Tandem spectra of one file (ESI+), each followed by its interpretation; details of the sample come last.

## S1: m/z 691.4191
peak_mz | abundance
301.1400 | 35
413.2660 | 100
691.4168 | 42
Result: Tentative composition C40H60NaO8+. Confidence 0.55. RT 5.3 min.
Peaks:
  301.1400 C16H22NaO4+
  691.4168 C40H60NaO8+ precursor

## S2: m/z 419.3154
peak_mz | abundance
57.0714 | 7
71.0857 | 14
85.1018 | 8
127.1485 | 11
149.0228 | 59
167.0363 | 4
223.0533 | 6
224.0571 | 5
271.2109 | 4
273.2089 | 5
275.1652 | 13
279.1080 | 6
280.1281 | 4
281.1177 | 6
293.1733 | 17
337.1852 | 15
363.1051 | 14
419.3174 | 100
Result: C26H43O4+; most likely C26H42O4 as [M+H]+. No structure assigned. Confidence 0.88. RT 4.6 min.
Peaks:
  71.0857 C5H11+
  85.1018 C6H13+
  127.1485 C9H19+
  149.0228 C8H5O3+
  275.1652 C17H23O3+
  293.1733 C17H25O4+
  419.3174 C26H43O4+ precursor
Candidates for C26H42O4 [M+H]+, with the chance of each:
  16% Diisononyl phthalate, CC(C)CCCCCCOC(=O)c1ccccc1C(=O)OCCCCCCC(C)C
  6% Bis(3,5,5-trimethylhexyl) phthalate, CC(CCOC(=O)c1ccccc1C(=O)OCCC(C)CC(C)(C)C)CC(C)(C)C
  4% Dinonyl phthalate, CCCCCCCCCOC(=O)c1ccccc1C(=O)OCCCCCCCCC
  74% not listed

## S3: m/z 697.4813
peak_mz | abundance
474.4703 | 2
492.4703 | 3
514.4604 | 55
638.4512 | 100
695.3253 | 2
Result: Tentative composition C39H70O8P+. Another ion of the same compound would help confirm this. RT 5.1 min.

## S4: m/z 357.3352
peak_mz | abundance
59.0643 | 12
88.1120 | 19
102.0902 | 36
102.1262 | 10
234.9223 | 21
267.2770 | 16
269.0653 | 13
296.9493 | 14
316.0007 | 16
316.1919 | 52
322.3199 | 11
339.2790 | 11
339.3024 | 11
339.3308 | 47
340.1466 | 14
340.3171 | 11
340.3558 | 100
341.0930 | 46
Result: Tentative composition C22H45O3+. A better scan would help confirm this. Some main peaks are unassigned, so the spectrum may be mixed. RT 5.0 min.

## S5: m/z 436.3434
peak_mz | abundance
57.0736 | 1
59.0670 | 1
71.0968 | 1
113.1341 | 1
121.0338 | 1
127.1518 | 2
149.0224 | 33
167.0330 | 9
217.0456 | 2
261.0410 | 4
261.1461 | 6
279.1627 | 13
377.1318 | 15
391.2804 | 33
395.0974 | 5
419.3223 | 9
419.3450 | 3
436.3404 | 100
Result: The ion is C26H46NO4+. A better scan would help confirm this. RT 5.3 min.

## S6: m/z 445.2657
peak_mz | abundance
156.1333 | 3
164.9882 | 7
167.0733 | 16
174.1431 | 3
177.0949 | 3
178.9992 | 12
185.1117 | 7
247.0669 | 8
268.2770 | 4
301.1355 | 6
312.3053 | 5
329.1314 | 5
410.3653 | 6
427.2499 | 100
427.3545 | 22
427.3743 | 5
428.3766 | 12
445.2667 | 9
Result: Tentative composition C20H37N4O7+. The call may need more than this one scan. RT 4.6 min.

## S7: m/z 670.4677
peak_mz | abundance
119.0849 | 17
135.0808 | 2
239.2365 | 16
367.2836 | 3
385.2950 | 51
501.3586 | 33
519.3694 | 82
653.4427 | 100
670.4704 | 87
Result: Tentative composition C40H64NO7+. Confidence 0.62. RT 5.1 min.
Peaks:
  119.0849 C9H11+
  239.2365 C16H31O+
  385.2950 C22H41O5+
  501.3586 C31H49O5+
  519.3694 C31H51O6+
  653.4427 C40H61O7+
  670.4704 C40H64NO7+ precursor

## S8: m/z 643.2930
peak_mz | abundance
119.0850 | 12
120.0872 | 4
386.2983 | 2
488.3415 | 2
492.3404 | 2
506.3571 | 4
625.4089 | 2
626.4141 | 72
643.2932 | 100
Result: The ion is C33H50NaO7P2+. Another ion of the same compound would help confirm this. RT 4.6 min.

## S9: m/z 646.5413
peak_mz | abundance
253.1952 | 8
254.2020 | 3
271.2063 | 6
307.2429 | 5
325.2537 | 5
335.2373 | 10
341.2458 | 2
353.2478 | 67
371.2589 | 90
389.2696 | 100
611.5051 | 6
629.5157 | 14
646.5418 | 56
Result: Tentative composition C40H72NO5+. Confidence 0.65. RT 4.9 min.
Peaks:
  253.1952 C19H25+
  271.2063 C19H27O+
  307.2429 C23H31+
  325.2537 C23H33O+
  335.2373 C24H31O+
  353.2478 C24H33O2+
  389.2696 C24H37O4+
  611.5051 C40H67O4+
  629.5157 C40H69O5+
  646.5418 C40H72NO5+ precursor

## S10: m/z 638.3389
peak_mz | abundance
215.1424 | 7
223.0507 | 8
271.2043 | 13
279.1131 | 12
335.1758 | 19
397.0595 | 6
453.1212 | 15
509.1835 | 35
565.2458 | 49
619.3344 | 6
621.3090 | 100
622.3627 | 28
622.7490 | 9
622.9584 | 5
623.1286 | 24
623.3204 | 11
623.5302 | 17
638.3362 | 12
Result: Tentative composition C33H54NO7P2+. Confidence 0.59. RT 4.8 min.
Peaks:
  215.1424 C15H19O+
  271.2043 C19H27O+
  397.0595 C17H19O7P2+
  453.1212 C21H27O7P2+
  509.1835 C25H35O7P2+
  565.2458 C29H43O7P2+
  621.3090 C33H51O7P2+
  638.3362 C33H54NO7P2+ precursor
Candidates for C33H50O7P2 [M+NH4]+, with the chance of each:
  39% CC(C)(C)c1ccc(OP2OCC3(CO2)COP(=O)(Oc2ccc(C(C)(C)C)cc2C(C)(C)C)OC3)c(C(C)(C)C)c1
  61% not listed

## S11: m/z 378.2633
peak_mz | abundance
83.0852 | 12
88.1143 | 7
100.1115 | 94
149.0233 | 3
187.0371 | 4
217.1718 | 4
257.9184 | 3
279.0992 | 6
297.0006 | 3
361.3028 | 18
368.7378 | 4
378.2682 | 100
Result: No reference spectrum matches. Formula candidates: C22H36NO4+ 0.38. Small ions: 100.1115 C6H14N+, 83.0852 C6H11+. RT 5.3 min.

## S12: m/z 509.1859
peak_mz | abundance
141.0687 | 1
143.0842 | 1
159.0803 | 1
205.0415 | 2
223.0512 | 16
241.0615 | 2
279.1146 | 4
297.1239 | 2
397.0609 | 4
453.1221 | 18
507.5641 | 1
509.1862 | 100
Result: Reads as metal adduct ion. Confidence 0.66. RT 4.8 min.

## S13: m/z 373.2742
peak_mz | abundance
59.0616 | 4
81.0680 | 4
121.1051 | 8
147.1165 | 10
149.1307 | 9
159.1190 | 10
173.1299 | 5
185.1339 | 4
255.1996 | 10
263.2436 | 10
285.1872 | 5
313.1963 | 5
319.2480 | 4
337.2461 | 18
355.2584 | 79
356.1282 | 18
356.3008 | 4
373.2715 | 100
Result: C24H37O3+; most likely C24H36O3 as [M+H]+. No structure assigned. RT 5.3 min.

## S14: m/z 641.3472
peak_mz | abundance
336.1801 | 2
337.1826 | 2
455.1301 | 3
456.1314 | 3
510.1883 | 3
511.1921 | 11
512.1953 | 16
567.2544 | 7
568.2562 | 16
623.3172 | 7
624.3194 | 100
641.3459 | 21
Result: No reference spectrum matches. Formula candidates: C35H49N2O9+ 0.20; C38H46FN4O4+ 0.10. Precursor loses NH3 to 624.3194. RT 4.8 min.

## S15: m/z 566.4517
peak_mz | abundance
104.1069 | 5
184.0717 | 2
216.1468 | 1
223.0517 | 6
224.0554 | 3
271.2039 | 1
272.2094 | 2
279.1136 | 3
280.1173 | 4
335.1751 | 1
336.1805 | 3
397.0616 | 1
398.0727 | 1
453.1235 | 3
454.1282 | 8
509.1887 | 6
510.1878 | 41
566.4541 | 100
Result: Tentative composition C30H65NO6P+. RT 4.7 min.

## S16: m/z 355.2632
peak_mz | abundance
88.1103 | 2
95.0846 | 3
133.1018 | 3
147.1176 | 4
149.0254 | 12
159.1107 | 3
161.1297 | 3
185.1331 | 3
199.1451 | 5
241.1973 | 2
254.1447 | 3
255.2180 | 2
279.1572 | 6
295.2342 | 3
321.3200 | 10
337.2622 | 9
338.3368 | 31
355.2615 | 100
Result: Tentative composition C24H35O2+. Another ion of the same compound would help confirm this. RT 5.3 min.

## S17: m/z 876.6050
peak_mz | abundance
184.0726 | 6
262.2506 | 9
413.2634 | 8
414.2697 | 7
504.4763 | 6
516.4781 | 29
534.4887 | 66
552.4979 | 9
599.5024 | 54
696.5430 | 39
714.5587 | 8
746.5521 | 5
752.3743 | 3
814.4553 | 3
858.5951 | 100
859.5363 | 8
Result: Tentatively the lipid Hex2Cer 34:2;O3 (C46H85NO14, [M+H]+). Confidence 0.70. RT 5.2 min.
Peaks:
  262.2506 C18H32N+
  414.2697 C18H40NO9+
  504.4763 C33H62NO2+
  516.4781 C34H62NO2+
  534.4887 C34H64NO3+
  552.4979 C34H66NO4+
  696.5430 C40H74NO8+
  746.5521 C44H76NO8+
  858.5951 C46H84NO13+

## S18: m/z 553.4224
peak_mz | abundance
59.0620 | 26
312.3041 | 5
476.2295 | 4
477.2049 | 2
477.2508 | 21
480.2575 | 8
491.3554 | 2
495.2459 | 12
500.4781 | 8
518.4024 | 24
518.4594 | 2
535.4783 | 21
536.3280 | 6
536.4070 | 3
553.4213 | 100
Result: Tentative composition C31H57N2O6+. Another ion of the same compound would help confirm this. RT 5.1 min.

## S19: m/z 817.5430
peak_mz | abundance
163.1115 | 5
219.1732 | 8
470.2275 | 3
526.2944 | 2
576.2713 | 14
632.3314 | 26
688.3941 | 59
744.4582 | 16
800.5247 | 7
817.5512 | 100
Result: Tentative composition C48H73N4O7+. A better scan would help confirm this. Confidence 0.67. RT 5.1 min.
Peaks:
  163.1115 C11H15O+
  219.1732 C15H23O+
  470.2275 C25H32N3O6+
  576.2713 C32H38N3O7+
  632.3314 C36H46N3O7+
  688.3941 C40H54N3O7+
  744.4582 C44H62N3O7+
  800.5247 C48H70N3O7+
  817.5512 C48H73N4O7+ precursor

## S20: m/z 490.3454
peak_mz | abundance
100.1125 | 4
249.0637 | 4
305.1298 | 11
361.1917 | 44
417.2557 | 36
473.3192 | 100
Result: Tentative composition C29H49NO3P+. Class: Benzene and substituted derivatives. Confidence 0.78. RT 4.7 min.
Peaks:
  305.1298 C17H22O3P+
  361.1917 C21H30O3P+
  417.2557 C25H38O3P+
  473.3192 C29H46O3P+
Candidates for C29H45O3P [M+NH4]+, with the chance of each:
  30% bis(2,4-ditert-butylphenyl) methyl phosphite, COP(Oc1ccc(C(C)(C)C)cc1C(C)(C)C)Oc1ccc(C(C)(C)C)cc1C(C)(C)C
  11% CC(C)(C)c1ccc(OP(C)(=O)Oc2ccc(C(C)(C)C)cc2C(C)(C)C)c(C(C)(C)C)c1
  59% not listed

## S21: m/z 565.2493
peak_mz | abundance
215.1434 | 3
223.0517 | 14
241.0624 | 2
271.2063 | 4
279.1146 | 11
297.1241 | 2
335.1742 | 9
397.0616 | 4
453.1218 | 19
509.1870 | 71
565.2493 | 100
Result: Tentative composition C29H43O7P2+. Confidence 0.58. RT 4.7 min.
Peaks:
  223.0517 C11H12O3P+
  271.2063 C19H27O+
  397.0616 C17H19O7P2+
  453.1218 C21H27O7P2+
  509.1870 C25H35O7P2+
  565.2493 C29H43O7P2+ precursor

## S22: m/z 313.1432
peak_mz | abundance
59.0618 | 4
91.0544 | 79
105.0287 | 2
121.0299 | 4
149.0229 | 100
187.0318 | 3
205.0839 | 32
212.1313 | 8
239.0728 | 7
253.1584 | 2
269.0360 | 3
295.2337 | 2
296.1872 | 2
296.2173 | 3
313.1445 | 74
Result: Tentatively Benzyl butyl phthalate, CCCCOC(=O)c1ccccc1C(=O)OCc1ccccc1 or a related isomer (C19H20O4, [M+H]+). A better scan would help confirm this. Confidence 0.60. RT 5.2 min.
Peaks:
  91.0544 C7H7+
  149.0229 C8H5O3+
  313.1445 C19H21O4+ precursor
Candidates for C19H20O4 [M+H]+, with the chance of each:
  60% Benzyl butyl phthalate, CCCCOC(=O)c1ccccc1C(=O)OCc1ccccc1
  40% not listed

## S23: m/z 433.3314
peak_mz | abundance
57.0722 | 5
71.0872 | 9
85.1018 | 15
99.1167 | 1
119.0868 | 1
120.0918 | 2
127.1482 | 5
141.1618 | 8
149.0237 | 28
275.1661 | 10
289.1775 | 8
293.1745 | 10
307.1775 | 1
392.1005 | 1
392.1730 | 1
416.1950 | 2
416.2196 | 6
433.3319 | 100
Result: C27H45O4+; most likely C27H44O4 as [M+H]+. No structure assigned. Class: Benzene and substituted derivatives. A better scan would help confirm this. Confidence 0.92. RT 5.1 min.
Peaks:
  85.1018 C6H13+
  127.1482 C9H19+
  149.0237 C8H5O3+
  289.1775 C18H25O3+
  293.1745 C17H25O4+
  433.3319 C27H45O4+ precursor
Candidates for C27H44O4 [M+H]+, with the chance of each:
  13% 2-O-decyl 1-O-nonyl benzene-1,2-dicarboxylate, CCCCCCCCCCOC(=O)c1ccccc1C(=O)OCCCCCCCCC
  87% not listed

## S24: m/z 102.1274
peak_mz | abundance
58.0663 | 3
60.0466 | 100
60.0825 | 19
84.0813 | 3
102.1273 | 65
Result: Tentative composition C6H16N+. Some main peaks are unassigned, so the spectrum may be mixed. RT 5.0 min.

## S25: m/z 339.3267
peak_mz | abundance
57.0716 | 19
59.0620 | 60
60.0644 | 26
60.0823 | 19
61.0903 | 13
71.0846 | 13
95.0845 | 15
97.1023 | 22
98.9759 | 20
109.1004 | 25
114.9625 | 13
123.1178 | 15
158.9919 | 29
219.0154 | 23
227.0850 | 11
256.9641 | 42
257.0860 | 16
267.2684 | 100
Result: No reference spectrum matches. No formula scored well. Small ions: 123.1178 C9H15+, 71.0846 C5H11+. RT 5.0 min.

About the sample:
Sample origin: Mus musculus
Time: 24 weeks of age
Material: plasma
Treatment: control diet
Strain: C57BL/6
Dataset: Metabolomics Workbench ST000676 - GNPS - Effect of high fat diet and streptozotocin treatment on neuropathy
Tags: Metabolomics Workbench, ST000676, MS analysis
